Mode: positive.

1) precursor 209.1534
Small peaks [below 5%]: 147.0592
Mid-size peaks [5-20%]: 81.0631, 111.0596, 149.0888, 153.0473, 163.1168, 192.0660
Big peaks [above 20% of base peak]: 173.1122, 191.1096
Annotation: Composition C13H21O2+; not identified further. A better scan would help confirm this. Some main peaks are unassigned, so the spectrum may be mixed. tR 1595 s.

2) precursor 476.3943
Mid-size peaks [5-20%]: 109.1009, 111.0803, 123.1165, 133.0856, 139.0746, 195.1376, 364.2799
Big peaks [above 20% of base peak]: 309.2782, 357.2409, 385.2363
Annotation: Ion C26H54NO6+, likely [M+NH4]+ of C26H50O6; structure open. Some main peaks are unassigned, so the spectrum may be mixed. tR 1614 s.

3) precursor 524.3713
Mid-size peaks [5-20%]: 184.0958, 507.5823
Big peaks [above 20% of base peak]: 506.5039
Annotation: Ion formula probably C26H55NO7P+. A better scan would help confirm this. Some main peaks are unassigned, so the spectrum may be mixed. tR 1519 s.

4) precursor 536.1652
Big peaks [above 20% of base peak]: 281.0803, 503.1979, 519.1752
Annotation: Reads as siloxane background ion. A better scan would help confirm this. Confidence 0.93. tR 1559 s.

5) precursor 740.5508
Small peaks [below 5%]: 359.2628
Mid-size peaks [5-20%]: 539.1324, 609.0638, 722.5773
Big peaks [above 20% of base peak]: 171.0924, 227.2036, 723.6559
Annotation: Ion formula probably C38H78NO12+. A better scan would help confirm this. Some main peaks are unassigned, so the spectrum may be mixed. tR 1572 s.

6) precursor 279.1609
Small peaks [below 5%]: 95.0853 [C7H11+ (C9H12O4 lost)]
Mid-size peaks [5-20%]: 109.1009 [C8H13+ (C8H10O4 lost)]
Big peaks [above 20% of base peak]: 149.0230 [C8H5O3+ (C8H18O lost)]
Annotation: Ion C16H23O4+, likely [M+H]+ of C16H22O4; structure open. Class: Benzene and substituted derivatives. Confidence 0.95. tR 1550 s.
Ranked candidates for C16H22O4 [M+H]+: Dibutyl phthalate, CCCCOC(=O)c1ccccc1C(=O)OCCCC, p=30%; Diisobutyl phthalate, CC(C)COC(=O)c1ccccc1C(=O)OCC(C)C, p=7%; MEHP, CCCCC(CC)COC(=O)c1ccccc1C(=O)O, p=5%; something else, p=58%

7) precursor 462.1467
Big peaks [above 20% of base peak]: 97.0644 [C6H9O+], 109.1002 [C8H13+], 123.0799 [C8H11O+], 123.1156 [C9H15+], 137.0949 [C9H13O+], 137.1331 [C10H17+], 149.1331 [C11H17+], 193.1219 [C12H17O2+], 359.0262, 444.3819
Annotation: Tentatively Cc1cc(Cl)ccc1S(=O)(=O)NCC1C2CCC(CC2)C1C=CCCCC(=O)O (C22H30ClNO4S, [M+Na]+). Confidence 0.56. tR 1563 s.
Ranked candidates for C22H30ClNO4S [M+Na]+: Cc1cc(Cl)ccc1S(=O)(=O)NCC1C2CCC(CC2)C1C=CCCCC(=O)O, p=56%; something else, p=44%

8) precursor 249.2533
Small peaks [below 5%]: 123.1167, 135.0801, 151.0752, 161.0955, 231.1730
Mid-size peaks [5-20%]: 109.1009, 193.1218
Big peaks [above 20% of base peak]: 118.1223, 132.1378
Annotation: Fragments with one fitting formula: 132.1378 C7H18NO+, 118.1223 C6H16NO+. tR 1581 s.

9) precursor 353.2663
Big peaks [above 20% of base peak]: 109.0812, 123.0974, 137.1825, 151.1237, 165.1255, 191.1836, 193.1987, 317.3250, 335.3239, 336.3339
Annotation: Ion formula probably C19H38NaO4+. This ion alone may not settle the call. Some main peaks are unassigned, so the spectrum may be mixed. tR 1488 s.

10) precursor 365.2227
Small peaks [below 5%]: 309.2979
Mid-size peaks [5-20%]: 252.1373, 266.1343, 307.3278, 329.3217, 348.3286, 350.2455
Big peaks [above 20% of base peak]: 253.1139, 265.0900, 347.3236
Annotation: Composition C23H29N2O2+; not identified further. A better scan would help confirm this. tR 1485 s.

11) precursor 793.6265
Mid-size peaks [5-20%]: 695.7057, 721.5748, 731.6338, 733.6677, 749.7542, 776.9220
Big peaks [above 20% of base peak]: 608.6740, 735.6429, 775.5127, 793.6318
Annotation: Unassigned. tR 1605 s.

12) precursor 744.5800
Small peaks [below 5%]: 111.1166 [C8H15+]
Mid-size peaks [5-20%]: 97.1010 [C7H13+], 117.0909 [C6H13O2+], 131.0701 [C6H11O3+], 184.0727 [C9H12O4+•], 221.1373 [C10H21O5+], 313.3091 [C20H41O2+]
Big peaks [above 20% of base peak]: 133.0856 [C6H13O3+], 177.1115 [C8H17O4+], 227.1999 [C14H27O2+]
Annotation: Tentatively CCCCCCCCCCCCCCCCOCCOCCOCCOCCOCCOCCOCCOCCOCCOCCOCCO or a related isomer (C38H78O12, [M+NH4]+). Class: Organooxygen compounds. Confidence 0.52. tR 1579 s.
Ranked candidates for C38H78O12 [M+NH4]+: CCCCCCCCCCCCCCCCOCCOCCOCCOCCOCCOCCOCCOCCOCCOCCOCCO, p=47%; something else, p=53%

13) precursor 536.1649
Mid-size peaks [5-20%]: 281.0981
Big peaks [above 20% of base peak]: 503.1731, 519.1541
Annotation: Reads as siloxane background ion. A better scan would help confirm this. Confidence 0.93. tR 1499 s.

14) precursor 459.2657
Mid-size peaks [5-20%]: 309.2784, 459.2642 [precursor]
Big peaks [above 20% of base peak]: 347.1402 [C19H24O4P+ (C8H16 lost)], 403.2025 [C23H32O4P+ (C4H8 lost)]
Annotation: Ion formula probably C27H40O4P+. Confidence 0.54. tR 1610 s.

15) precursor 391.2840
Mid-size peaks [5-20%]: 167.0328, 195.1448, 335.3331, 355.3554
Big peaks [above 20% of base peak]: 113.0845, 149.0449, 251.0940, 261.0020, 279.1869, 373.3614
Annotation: Ion formula probably C24H39O4+. A better scan would help confirm this. Some main peaks are unassigned, so the spectrum may be mixed. tR 1529 s.

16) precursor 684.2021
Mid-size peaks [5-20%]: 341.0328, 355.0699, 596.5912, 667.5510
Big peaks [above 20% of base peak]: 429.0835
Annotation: Reads as siloxane background ion. A better scan would help confirm this. Confidence 0.93. tR 1563 s.

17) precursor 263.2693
Mid-size peaks [5-20%]: 245.2255
Big peaks [above 20% of base peak]: 132.1378 [C7H18NO+ (C7H17NO lost)]
Annotation: Ion formula probably C14H35N2O2+. Confidence 0.74. tR 1477 s.

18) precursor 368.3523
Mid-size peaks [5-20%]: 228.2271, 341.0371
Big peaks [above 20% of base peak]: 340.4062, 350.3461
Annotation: Ion formula probably C23H46NO2+. Some main peaks are unassigned, so the spectrum may be mixed. tR 1587 s.

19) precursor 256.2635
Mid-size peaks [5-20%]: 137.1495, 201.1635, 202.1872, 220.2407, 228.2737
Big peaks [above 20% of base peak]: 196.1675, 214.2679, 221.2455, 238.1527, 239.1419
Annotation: Ion formula probably C16H34NO+. tR 1489 s.

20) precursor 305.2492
Mid-size peaks [5-20%]: 109.1010 [C8H13+ (C12H20O2 lost)], 147.0801 [C10H11O+ (C10H22O lost)], 149.0957 [C10H13O+ (C10H20O lost)], 177.1269 [C12H17O+ (C8H16O lost)], 203.1425 [C14H19O+ (C6H14O lost)]
Big peaks [above 20% of base peak]: 135.0801 [C9H11O+ (C11H22O lost)], 151.0750 [C9H11O2+ (C11H22 lost)], 165.0905 [C10H13O2+ (C10H20 lost)], 175.1113 [C12H15O+ (C8H18O lost)], 305.2461 [precursor]
Annotation: Ion formula probably C20H33O2+. Confidence 0.74. tR 1547 s.

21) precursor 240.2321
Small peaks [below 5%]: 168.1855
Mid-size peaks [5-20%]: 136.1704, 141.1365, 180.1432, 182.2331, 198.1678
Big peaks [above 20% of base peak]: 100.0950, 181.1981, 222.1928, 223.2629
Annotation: Ion formula probably C15H30NO+. A better scan would help confirm this. Some main peaks are unassigned, so the spectrum may be mixed. tR 1546 s.

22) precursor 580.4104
Small peaks [below 5%]: 356.2319 [C21H30N3O2+]
Mid-size peaks [5-20%]: 291.1933, 375.2502, 580.4086 [precursor]
Big peaks [above 20% of base peak]: 376.2584 [C21H34N3O3+], 412.2946 [C25H38N3O2+ (C10H16O2 lost)], 440.2895 [C26H38N3O3+ (C9H16O lost)], 496.3513 [C30H46N3O3+ (C5H8O lost)], 524.3466 [C31H46N3O4+ (C4H8 lost)]
Annotation: Ion formula probably C35H54N3O4+. Confidence 0.61. tR 1534 s.

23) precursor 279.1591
Small peaks [below 5%]: 109.1007 [C8H13+ (C8H10O4 lost)]
Big peaks [above 20% of base peak]: 149.0229 [C8H5O3+ (C8H18O lost)]
Annotation: Ion C16H23O4+, likely [M+H]+ of C16H22O4; structure open. Class: Benzene and substituted derivatives. Confidence 0.95. tR 1608 s.
Ranked candidates for C16H22O4 [M+H]+: Dibutyl phthalate, CCCCOC(=O)c1ccccc1C(=O)OCCCC, p=30%; Diisobutyl phthalate, CC(C)COC(=O)c1ccccc1C(=O)OCC(C)C, p=7%; MEHP, CCCCC(CC)COC(=O)c1ccccc1C(=O)O, p=5%; something else, p=58%

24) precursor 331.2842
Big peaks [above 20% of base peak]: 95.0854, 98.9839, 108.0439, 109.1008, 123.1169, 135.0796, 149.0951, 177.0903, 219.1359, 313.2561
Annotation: Ion formula probably C19H39O4+. tR 1495 s.

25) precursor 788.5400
Mid-size peaks [5-20%]: 117.0905 [C6H13O2+], 123.1166 [C9H15+], 136.0518, 177.1115, 419.2293, 603.5311 [C39H71O4+ (C3H8NO6P lost)]
Big peaks [above 20% of base peak]: 133.0855, 184.0727 [C5H15NO4P+], 227.1996 [C14H27O2+], 371.2164 [C16H36O7P+]
Annotation: Likely the lipid PS 36:2 (C42H78NO10P, [M+H]+). Confidence 0.78. tR 1544 s.

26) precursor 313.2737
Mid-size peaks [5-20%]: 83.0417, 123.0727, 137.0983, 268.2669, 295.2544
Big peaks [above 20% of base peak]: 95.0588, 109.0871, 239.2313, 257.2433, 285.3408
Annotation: Composition C19H37O3+; not identified further. A better scan would help confirm this. Some main peaks are unassigned, so the spectrum may be mixed. tR 1493 s.

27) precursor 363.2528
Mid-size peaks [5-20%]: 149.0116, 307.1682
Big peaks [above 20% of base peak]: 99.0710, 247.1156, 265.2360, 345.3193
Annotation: Composition C22H35O4+; not identified further. A better scan would help confirm this. Some main peaks are unassigned, so the spectrum may be mixed. tR 1578 s.

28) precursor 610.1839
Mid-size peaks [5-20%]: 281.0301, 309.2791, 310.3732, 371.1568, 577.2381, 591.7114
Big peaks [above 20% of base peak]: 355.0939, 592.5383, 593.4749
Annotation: Reads as siloxane background ion. A better scan would help confirm this. Confidence 0.93. tR 1511 s.

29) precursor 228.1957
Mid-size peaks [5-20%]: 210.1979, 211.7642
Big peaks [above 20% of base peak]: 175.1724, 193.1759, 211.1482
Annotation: Composition C13H26NO2+; not identified further. Some main peaks are unassigned, so the spectrum may be mixed. tR 1585 s.

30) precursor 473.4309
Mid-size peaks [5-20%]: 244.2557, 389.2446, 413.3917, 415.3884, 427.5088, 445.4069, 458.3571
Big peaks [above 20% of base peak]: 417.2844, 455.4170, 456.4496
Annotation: Ion formula probably C27H57N2O4+. tR 1594 s.

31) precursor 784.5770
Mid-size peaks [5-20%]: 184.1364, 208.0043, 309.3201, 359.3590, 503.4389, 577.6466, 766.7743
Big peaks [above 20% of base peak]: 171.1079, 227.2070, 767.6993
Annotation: Composition C40H82NO13+; not identified further. A better scan would help confirm this. Some main peaks are unassigned, so the spectrum may be mixed. tR 1536 s.

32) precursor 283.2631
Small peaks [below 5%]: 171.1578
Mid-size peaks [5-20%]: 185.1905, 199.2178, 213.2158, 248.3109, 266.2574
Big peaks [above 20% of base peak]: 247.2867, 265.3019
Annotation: Ion formula probably C18H35O2+. Some main peaks are unassigned, so the spectrum may be mixed. tR 1593 s.

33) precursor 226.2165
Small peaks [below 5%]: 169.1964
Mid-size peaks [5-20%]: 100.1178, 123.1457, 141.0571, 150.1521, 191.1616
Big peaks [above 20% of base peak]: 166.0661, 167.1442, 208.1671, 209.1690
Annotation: Ion formula probably C14H28NO+. Some main peaks are unassigned, so the spectrum may be mixed. tR 1540 s.

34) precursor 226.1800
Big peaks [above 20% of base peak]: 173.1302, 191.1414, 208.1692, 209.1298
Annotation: Composition C13H24NO2+; not identified further. tR 1601 s.

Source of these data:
Source: Homo sapiens
Acquired on: LTQ Orbitrap Velos
Preparation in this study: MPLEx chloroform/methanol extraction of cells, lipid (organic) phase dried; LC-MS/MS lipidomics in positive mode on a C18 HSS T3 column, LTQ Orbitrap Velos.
Time: 0 h
Material: primary lung fibroblasts
Treatment: icMERS-CoV infection
Method: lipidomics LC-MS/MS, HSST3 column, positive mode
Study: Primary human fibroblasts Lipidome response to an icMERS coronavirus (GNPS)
